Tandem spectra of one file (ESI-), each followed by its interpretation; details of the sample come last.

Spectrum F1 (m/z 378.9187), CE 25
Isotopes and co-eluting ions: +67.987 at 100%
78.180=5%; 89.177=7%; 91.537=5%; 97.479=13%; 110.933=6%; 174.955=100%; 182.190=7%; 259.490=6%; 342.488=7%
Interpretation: Reads as inorganic or metal-containing ion. This scan alone may not settle the call. tR 1242 s.

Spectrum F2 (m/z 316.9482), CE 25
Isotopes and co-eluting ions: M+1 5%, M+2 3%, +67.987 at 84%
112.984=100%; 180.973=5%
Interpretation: Reads as inorganic or metal-containing ion. tR 1242 s.

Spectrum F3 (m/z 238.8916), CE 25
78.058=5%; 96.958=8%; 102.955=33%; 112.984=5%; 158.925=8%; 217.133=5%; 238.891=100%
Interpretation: Reads as inorganic or metal-containing ion. This scan alone may not settle the call. tR 1243 s.

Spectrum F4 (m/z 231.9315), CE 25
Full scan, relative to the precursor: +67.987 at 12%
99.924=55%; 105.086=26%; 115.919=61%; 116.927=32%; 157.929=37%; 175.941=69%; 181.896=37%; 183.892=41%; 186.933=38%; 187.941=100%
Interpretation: Reads as inorganic or metal-containing ion. tR 1248 s.

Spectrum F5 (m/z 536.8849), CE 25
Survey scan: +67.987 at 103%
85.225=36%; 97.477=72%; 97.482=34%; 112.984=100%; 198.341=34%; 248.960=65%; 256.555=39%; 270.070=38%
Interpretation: Reads as inorganic or metal-containing ion. This scan alone may not settle the call. tR 1248 s.

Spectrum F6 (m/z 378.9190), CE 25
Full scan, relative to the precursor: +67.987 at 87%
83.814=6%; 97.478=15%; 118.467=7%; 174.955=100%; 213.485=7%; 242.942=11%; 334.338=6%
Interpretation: Reads as inorganic or metal-containing ion. This scan alone may not settle the call. tR 1249 s.

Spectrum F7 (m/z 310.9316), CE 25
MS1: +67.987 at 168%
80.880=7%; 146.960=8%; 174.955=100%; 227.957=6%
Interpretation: Reads as inorganic or metal-containing ion. tR 1250 s.

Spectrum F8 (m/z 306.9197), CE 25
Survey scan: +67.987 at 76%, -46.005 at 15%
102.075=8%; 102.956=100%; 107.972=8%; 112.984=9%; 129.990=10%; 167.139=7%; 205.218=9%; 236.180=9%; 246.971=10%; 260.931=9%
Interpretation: Reads as salt cluster ion (C4H4O8ClNa4-). This scan alone may not settle the call. tR 1251 s.

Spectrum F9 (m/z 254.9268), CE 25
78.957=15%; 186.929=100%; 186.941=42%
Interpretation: Reads as inorganic or metal-containing ion. The spectrum may be mixed. tR 1251 s.

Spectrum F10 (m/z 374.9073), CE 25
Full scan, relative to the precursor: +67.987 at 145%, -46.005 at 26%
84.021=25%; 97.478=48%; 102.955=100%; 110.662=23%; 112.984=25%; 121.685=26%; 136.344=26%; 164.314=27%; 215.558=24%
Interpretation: Reads as salt cluster ion (C5H5O10ClNa5-). This scan alone may not settle the call. tR 1252 s.

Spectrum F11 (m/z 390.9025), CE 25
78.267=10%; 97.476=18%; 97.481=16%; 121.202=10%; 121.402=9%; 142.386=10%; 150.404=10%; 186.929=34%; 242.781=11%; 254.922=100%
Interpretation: Reads as salt cluster ion (C2H7N2O13Na2K2-). This scan alone may not settle the call. The spectrum may be mixed. tR 1253 s.

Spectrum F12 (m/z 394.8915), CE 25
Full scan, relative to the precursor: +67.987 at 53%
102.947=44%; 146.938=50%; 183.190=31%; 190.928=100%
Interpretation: Reads as inorganic or metal-containing ion. tR 1253 s.

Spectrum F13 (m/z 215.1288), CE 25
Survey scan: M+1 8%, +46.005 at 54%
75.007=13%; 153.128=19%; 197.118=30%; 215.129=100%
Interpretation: Ion C11H19O4-, likely [M-H]- of C11H20O4; structure open. This scan alone may not settle the call. tR 1254 s.
Annotated peaks: 215.129: C11H19O4- precursor; 197.118: C11H17O3- loss of H2O; 153.128: C10H17O- loss of CH2O3
Candidates for C11H20O4 [M-H]-, with the chance of each: Undecanedioic acid, O=C(O)CCCCCCCCCC(=O)O, p=0.40; other, p=0.60

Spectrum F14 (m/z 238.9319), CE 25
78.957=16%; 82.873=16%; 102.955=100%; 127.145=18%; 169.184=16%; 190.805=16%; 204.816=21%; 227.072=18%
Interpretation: Reads as inorganic or metal-containing ion. The spectrum may be mixed. tR 1255 s.

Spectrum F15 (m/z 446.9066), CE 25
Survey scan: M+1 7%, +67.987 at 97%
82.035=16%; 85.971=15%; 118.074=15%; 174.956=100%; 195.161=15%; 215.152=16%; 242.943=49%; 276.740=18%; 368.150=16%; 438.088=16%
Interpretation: Reads as inorganic or metal-containing ion. This scan alone may not settle the call. tR 1257 s.

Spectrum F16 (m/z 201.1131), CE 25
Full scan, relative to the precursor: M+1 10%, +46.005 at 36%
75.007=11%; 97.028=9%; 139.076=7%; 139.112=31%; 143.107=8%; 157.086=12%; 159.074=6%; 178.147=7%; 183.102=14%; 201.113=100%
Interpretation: Tentative composition C10H17O4-. tR 1259 s.

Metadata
Organism or sample type: Homo sapiens
MS platform: Thermo Q Exactive Orbitrap
Sample metadata: blank or medium control
Medium: DMEM with 10% fetal bovine serum
Material: renal cancer cells
Genotype: control shRNA (shNC)
Method: negative ion mode
Extract: methanol-chloroform lipid extraction
Strain: RCC4
Project: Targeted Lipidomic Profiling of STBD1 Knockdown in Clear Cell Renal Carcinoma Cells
